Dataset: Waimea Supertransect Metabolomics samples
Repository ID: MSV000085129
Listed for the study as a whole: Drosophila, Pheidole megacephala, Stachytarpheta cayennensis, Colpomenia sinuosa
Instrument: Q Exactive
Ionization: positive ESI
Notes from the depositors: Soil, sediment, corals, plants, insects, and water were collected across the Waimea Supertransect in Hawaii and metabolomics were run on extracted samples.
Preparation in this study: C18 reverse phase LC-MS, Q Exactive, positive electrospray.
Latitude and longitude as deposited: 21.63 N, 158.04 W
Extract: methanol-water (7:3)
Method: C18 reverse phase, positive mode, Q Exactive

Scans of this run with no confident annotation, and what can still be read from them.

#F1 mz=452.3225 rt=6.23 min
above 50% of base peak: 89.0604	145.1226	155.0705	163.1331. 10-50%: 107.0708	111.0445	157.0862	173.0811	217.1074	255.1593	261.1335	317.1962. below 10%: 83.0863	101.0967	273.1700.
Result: [M+NH4]+ of C22H42O8, probably Bis[2-(2-butoxyethoxy)ethyl] hexandioate, CCCCOCCOCCOC(=O)CCCCC(=O)OCCOCCOCCCC. (p = 0.71).
Peak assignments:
- 89.0604 = C4H9O2+
- 101.0967 = C6H13O+ (piece *CCOCCCC)
- 107.0708 = C4H11O3+
- 111.0445 = C6H7O2+
- 145.1226 = C8H17O2+ (piece *CCOCCOCCCC)
- 155.0705 = C8H11O3+
- 157.0862 = C8H13O3+
- 163.1331 = C8H19O3+ (piece *OCCOCCOCCCC)
- 173.0811 = C8H13O4+
- 217.1074 = C10H17O5+
Structure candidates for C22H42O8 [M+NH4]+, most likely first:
- Bis[2-(2-butoxyethoxy)ethyl] hexandioate, CCCCOCCOCCOC(=O)CCCCC(=O)OCCOCCOCCCC: 0.71
- bis[2-(2-butoxyethoxy)ethyl] 2-propylpropanedioate, CCCCOCCOCCOC(=O)C(CCC)C(=O)OCCOCCOCCCC: 0.03
- something else: 0.26

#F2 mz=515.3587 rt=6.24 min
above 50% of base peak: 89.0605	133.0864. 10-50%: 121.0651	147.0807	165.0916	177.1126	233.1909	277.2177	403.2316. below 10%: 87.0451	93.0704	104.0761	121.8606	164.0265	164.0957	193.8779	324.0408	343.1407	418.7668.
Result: Tentatively CC(C)(C)CC(C)(C)c1ccc(OCCOCCOCCOCCOCCOCCOCCO)cc1 (C28H50O8, [M+H]+). (p = 0.69).
Peak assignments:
- 87.0451 = C4H7O2+
- 93.0704 = C7H9+
- 121.0651 = C8H9O+
- 147.0807 = C10H11O+
- 165.0916 = C10H13O2+
- 233.1909 = C16H25O+
- 277.2177 = C18H29O2+
Structure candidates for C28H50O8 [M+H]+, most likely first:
- CC(C)(C)CC(C)(C)c1ccc(OCCOCCOCCOCCOCCOCCOCCO)cc1: 0.69
- something else: 0.31

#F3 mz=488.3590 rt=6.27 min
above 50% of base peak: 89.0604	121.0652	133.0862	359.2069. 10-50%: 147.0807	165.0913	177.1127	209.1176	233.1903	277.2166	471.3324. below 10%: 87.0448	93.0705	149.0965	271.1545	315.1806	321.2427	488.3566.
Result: [M+NH4]+ of C26H46O7, probably CC(C)(C)CC(C)(C)c1ccc(OCCOCCOCCOCCOCCOCCO)cc1. (p = 0.78).
Peak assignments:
- 87.0448 = C4H7O2+
- 93.0705 = C7H9+
- 121.0652 = C8H9O+
- 147.0807 = C10H11O+
- 165.0913 = C10H13O2+
- 209.1176 = C12H17O3+
- 233.1903 = C16H25O+ (piece *CCOc1ccc(C(C)(C)CC(C)(C)C)cc1)
- 271.1545 = C14H23O5+
- 359.2069 = C18H31O7+ (piece *c1ccc(OCCOCCOCCOCCOCCOCCO)cc1)
- 471.3324 = C26H47O7+ loss of NH3
- 488.3566 = C26H50NO7+ precursor
Structure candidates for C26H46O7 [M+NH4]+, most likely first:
- CC(C)(C)CC(C)(C)c1ccc(OCCOCCOCCOCCOCCOCCO)cc1: 0.78
- something else: 0.22

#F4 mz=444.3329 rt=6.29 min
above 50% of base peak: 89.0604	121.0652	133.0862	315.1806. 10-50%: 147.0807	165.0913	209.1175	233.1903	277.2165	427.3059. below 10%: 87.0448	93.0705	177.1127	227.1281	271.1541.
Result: [M+NH4]+ of C24H42O6, probably CC(C)(C)CC(C)(C)c1ccc(OCCOCCOCCOCCOCCO)cc1. Class: Benzene and substituted derivatives. (p = 0.77).
Peak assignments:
- 93.0705 = C7H9+
- 121.0652 = C8H9O+
- 147.0807 = C10H11O+
- 165.0913 = C10H13O2+
- 209.1175 = C12H17O3+
- 227.1281 = C12H19O4+
- 233.1903 = C16H25O+ (piece *CCOc1ccc(C(C)(C)CC(C)(C)C)cc1)
- 315.1806 = C16H27O6+ (piece *c1ccc(OCCOCCOCCOCCOCCO)cc1)
- 427.3059 = C24H43O6+ loss of NH3
Structure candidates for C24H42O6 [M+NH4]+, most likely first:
- CC(C)(C)CC(C)(C)c1ccc(OCCOCCOCCOCCOCCO)cc1: 0.77
- something else: 0.23

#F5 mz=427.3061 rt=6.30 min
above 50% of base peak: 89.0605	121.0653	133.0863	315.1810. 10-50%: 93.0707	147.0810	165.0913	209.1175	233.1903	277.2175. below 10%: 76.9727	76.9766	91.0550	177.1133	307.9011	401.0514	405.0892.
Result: Tentatively CC(C)(C)CC(C)(C)c1ccc(OCCOCCOCCOCCOCCO)cc1 (C24H42O6, [M+H]+). (p = 0.65).
Peak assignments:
- 91.0550 = C7H7+
- 93.0707 = C7H9+
- 121.0653 = C8H9O+
- 147.0810 = C10H11O+
- 165.0913 = C10H13O2+
- 209.1175 = C12H17O3+
- 233.1903 = C16H25O+ loss of C8H18O5
- 277.2175 = C18H29O2+ loss of C6H14O4
- 315.1810 = C16H27O6+ loss of C8H16
Structure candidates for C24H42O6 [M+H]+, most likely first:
- CC(C)(C)CC(C)(C)c1ccc(OCCOCCOCCOCCOCCO)cc1: 0.65
- CCCCCC(C)(C)c1ccc(OCCOCCOCCOCCOCCO)cc1: 0.04
- something else: 0.31

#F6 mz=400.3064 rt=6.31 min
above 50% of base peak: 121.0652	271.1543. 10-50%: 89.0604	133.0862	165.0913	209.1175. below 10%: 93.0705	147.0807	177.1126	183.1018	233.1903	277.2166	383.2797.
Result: [M+NH4]+ of C22H38O5, probably Triton X-45(n=4), CC(C)(C)CC(C)(C)c1ccc(OCCOCCOCCOCCO)cc1. (p = 0.79).
Peak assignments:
- 93.0705 = C7H9+
- 121.0652 = C8H9O+
- 147.0807 = C10H11O+
- 165.0913 = C10H13O2+
- 209.1175 = C12H17O3+ loss of C10H25NO2
- 271.1543 = C14H23O5+ (piece *c1ccc(OCCOCCOCCOCCO)cc1)
- 383.2797 = C22H39O5+ loss of NH3
Structure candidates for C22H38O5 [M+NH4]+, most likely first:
- Triton X-45(n=4), CC(C)(C)CC(C)(C)c1ccc(OCCOCCOCCOCCO)cc1: 0.79
- something else: 0.21

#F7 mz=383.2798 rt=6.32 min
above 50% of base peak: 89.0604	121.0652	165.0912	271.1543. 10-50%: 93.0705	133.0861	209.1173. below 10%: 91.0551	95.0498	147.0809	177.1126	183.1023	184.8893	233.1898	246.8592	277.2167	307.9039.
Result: [M+H]+ of C22H38O5, probably Triton X-45(n=4), CC(C)(C)CC(C)(C)c1ccc(OCCOCCOCCOCCO)cc1. (p = 0.76).
Peak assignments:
- 93.0705 = C7H9+
- 121.0652 = C8H9O+
- 147.0809 = C10H11O+
- 165.0912 = C10H13O2+
- 183.1023 = C10H15O3+
- 209.1173 = C12H17O3+ loss of C10H22O2
- 271.1543 = C14H23O5+ (piece *c1ccc(OCCOCCOCCOCCO)cc1)
- 277.2167 = C18H29O2+ (piece *CCOCCOc1ccc(C(C)(C)CC(C)(C)C)cc1)
Structure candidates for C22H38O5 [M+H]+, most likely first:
- Triton X-45(n=4), CC(C)(C)CC(C)(C)c1ccc(OCCOCCOCCOCCO)cc1: 0.76
- something else: 0.24

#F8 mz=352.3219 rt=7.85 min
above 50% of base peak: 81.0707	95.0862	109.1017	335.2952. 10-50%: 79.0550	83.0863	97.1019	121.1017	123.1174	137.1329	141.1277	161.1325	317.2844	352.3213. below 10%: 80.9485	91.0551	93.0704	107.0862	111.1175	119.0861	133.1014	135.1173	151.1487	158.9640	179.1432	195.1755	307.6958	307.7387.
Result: A weak lead: FA 22:3, C22H38O2, [M+NH4]+. (p = 0.54).
Peak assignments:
- 79.0550 = C6H7+
- 81.0707 = C6H9+
- 83.0863 = C6H11+
- 91.0551 = C7H7+
- 93.0704 = C7H9+
- 95.0862 = C7H11+
- 97.1019 = C7H13+
- 107.0862 = C8H11+
- 109.1017 = C8H13+
- 111.1175 = C8H15+
- 119.0861 = C9H11+
- 121.1017 = C9H13+
- 123.1174 = C9H15+
- 133.1014 = C10H13+
- 135.1173 = C10H15+
- 137.1329 = C10H17+
- 141.1277 = C9H17O+
- 151.1487 = C11H19+
- 161.1325 = C12H17+ loss of C10H25NO2
- 179.1432 = C12H19O+ loss of C10H23NO
- 195.1755 = C13H23O+ loss of C9H19NO
- 317.2844 = C22H37O+ loss of H2O + NH3
- 335.2952 = C22H39O2+ loss of NH3
- 352.3213 = C22H42NO2+ precursor

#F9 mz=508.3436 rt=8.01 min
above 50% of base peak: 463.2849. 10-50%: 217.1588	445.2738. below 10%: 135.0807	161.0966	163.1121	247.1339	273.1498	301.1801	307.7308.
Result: Best ion formula, uncertain: C32H46NO4+. (p = 0.56).
Peak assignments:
- 161.0966 = C11H13O+
- 163.1121 = C11H15O+
- 217.1588 = C15H21O+
- 247.1339 = C15H19O3+
- 273.1498 = C17H21O3+
- 301.1801 = C19H25O3+
- 445.2738 = C30H37O3+ loss of C2H9NO
- 463.2849 = C30H39O4+ loss of C2H7N

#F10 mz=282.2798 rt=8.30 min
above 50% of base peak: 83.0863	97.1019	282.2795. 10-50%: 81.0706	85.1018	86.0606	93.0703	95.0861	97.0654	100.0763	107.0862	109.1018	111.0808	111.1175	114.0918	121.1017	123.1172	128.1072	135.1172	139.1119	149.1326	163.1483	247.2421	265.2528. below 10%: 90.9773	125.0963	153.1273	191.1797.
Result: A weak lead: FA 18:1 amide, C18H35NO, [M+H]+. (p = 0.52).
Peak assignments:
- 81.0706 = C6H9+
- 83.0863 = C6H11+ loss of C12H25NO
- 85.1018 = C6H13+ loss of C12H23NO
- 86.0606 = C4H8NO+ loss of C14H28
- 93.0703 = C7H9+ loss of C11H27NO
- 95.0861 = C7H11+ loss of C11H25NO
- 97.0654 = C6H9O+ loss of C12H27N
- 97.1019 = C7H13+ loss of C11H23NO
- 100.0763 = C5H10NO+ loss of C13H26
- 107.0862 = C8H11+ loss of C10H25NO
- 109.1018 = C8H13+ loss of C10H23NO
- 111.0808 = C7H11O+ loss of C11H25N
- 111.1175 = C8H15+ loss of C10H21NO
- 114.0918 = C6H12NO+ loss of C12H24
- 121.1017 = C9H13+ loss of C9H23NO
- 123.1172 = C9H15+ loss of C9H21NO
- 125.0963 = C8H13O+ loss of C10H23N
- 128.1072 = C7H14NO+ loss of C11H22
- 135.1172 = C10H15+ loss of C8H21NO
- 139.1119 = C9H15O+ loss of C9H21N
- 149.1326 = C11H17+ loss of C7H19NO
- 153.1273 = C10H17O+ loss of C8H19N
- 247.2421 = C18H31+ loss of H2O + NH3
- 265.2528 = C18H33O+ loss of NH3
- 282.2795 = C18H36NO+ precursor

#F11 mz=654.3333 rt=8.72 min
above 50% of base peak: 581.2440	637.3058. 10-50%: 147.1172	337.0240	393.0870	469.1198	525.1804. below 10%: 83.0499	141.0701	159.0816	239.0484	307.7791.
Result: Tentatively CC(C)(C)c1ccc(OP2(=O)OCC3(CO2)COP(=O)(Oc2ccc(C(C)(C)C)cc2C(C)(C)C)OC3)c(C(C)(C)C)c1 (C33H50O8P2, [M+NH4]+). (p = 0.66).
Peak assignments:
- 83.0499 = C5H7O+
- 147.1172 = C11H15+
- 239.0484 = C11H12O4P+
- 337.0240 = C11H15O8P2+
- 393.0870 = C15H23O8P2+
- 469.1198 = C21H27O8P2+ loss of C12H27N
- 525.1804 = C25H35O8P2+ loss of C8H19N
- 581.2440 = C29H43O8P2+ loss of C4H11N
- 637.3058 = C33H51O8P2+ loss of NH3
Structure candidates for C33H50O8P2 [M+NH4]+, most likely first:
- CC(C)(C)c1ccc(OP2(=O)OCC3(CO2)COP(=O)(Oc2ccc(C(C)(C)C)cc2C(C)(C)C)OC3)c(C(C)(C)C)c1: 0.66
- something else: 0.34

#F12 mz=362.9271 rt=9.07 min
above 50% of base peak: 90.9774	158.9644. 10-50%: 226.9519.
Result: Likely salt cluster ion: C5H5O10Na6+. (p = 0.94)

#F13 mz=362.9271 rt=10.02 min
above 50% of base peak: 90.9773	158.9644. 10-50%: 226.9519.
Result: Likely salt cluster ion: C5H5O10Na6+. (p = 0.94)

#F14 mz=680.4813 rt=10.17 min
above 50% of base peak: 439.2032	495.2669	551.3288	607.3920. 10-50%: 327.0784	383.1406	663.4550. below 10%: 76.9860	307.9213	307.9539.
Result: [M+NH4]+ of C42H63O4P, probably Tris(2,4-di-tert-butylphenyl)phosphate, CC(C)(C)c1ccc(OP(=O)(Oc2ccc(C(C)(C)C)cc2C(C)(C)C)Oc2ccc(C(C)(C)C)cc2C(C)(C)C)c(C(C)(C)C)c1. Class: Organic phosphoric acids and derivatives. (p = 0.84).
Peak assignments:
- 327.0784 = C18H16O4P+
- 383.1406 = C22H24O4P+
- 439.2032 = C26H32O4P+
- 495.2669 = C30H40O4P+ loss of C12H27N
- 551.3288 = C34H48O4P+ loss of C8H19N
- 607.3920 = C38H56O4P+ loss of C4H11N
- 663.4550 = C42H64O4P+ loss of NH3
Structure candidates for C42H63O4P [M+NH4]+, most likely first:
- Tris(2,4-di-tert-butylphenyl)phosphate, CC(C)(C)c1ccc(OP(=O)(Oc2ccc(C(C)(C)C)cc2C(C)(C)C)Oc2ccc(C(C)(C)C)cc2C(C)(C)C)c(C(C)(C)C)c1: 0.84
- something else: 0.16

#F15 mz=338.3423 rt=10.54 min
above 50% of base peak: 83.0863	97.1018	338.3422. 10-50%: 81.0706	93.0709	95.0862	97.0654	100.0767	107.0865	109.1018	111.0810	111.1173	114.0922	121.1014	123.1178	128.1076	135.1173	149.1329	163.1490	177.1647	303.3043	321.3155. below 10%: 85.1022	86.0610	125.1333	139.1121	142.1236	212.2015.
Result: Likely formula C22H43NO ([M+H]+, ion C22H44NO+). (p = 0.97).
Peak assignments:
- 81.0706 = C6H9+
- 83.0863 = C6H11+
- 85.1022 = C6H13+
- 86.0610 = C4H8NO+
- 93.0709 = C7H9+
- 95.0862 = C7H11+
- 97.0654 = C6H9O+
- 97.1018 = C7H13+
- 100.0767 = C5H10NO+
- 107.0865 = C8H11+
- 109.1018 = C8H13+
- 111.0810 = C7H11O+
- 111.1173 = C8H15+
- 114.0922 = C6H12NO+
- 121.1014 = C9H13+
- 123.1178 = C9H15+
- 125.1333 = C9H17+
- 128.1076 = C7H14NO+
- 135.1173 = C10H15+
- 139.1121 = C9H15O+ loss of C13H29N
- 142.1236 = C8H16NO+ loss of C14H28
- 149.1329 = C11H17+ loss of C11H27NO
- 163.1490 = C12H19+ loss of C10H25NO
- 177.1647 = C13H21+ loss of C9H23NO
- 212.2015 = C13H26NO+ loss of C9H18
- 321.3155 = C22H41O+ loss of NH3
- 338.3422 = C22H44NO+ precursor

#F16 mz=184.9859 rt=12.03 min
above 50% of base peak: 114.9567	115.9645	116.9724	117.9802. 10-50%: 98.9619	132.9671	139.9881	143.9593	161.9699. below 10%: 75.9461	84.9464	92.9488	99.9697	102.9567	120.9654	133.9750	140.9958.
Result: Likely inorganic or metal-containing ion. (p = 0.80)

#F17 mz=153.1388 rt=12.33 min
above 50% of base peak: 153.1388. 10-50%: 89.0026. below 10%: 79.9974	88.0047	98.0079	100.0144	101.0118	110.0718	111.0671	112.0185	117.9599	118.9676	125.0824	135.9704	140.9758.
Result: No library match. No confident formula.

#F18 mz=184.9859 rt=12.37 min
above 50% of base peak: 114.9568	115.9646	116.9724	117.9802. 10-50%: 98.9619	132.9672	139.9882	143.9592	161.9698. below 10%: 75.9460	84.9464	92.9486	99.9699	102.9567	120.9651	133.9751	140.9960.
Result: Likely inorganic or metal-containing ion. (p = 0.80)

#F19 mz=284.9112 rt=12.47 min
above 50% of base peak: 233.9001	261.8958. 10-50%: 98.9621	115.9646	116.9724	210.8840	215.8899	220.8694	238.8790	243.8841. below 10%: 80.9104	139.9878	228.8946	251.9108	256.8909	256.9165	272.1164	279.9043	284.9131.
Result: Likely inorganic or metal-containing ion. (p = 0.80)
